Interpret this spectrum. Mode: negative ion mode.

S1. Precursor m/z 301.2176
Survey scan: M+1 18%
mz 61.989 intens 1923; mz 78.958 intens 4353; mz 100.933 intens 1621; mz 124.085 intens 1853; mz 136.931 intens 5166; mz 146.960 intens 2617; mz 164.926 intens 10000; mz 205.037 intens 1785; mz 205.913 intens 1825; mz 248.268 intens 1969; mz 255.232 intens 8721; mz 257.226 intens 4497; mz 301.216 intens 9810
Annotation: The ion is C20H29O2-. A better scan would help confirm this. Much of the strong signal is not assigned to this ion. Retention time: 697 s. CE 35.

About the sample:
Species: Homo sapiens
Acquired on: Thermo Fusion Tribrid Orbitrap
This injection: material: colon biopsy; treatment: after FMT-AID; clinical group: ulcerative colitis; chromatography: Reversed phase; ACQUITY UPLC CSH C18 (100 x 1 mm, 1.7 um); factor: Post-FMT; sample source: Biopsy
Dataset: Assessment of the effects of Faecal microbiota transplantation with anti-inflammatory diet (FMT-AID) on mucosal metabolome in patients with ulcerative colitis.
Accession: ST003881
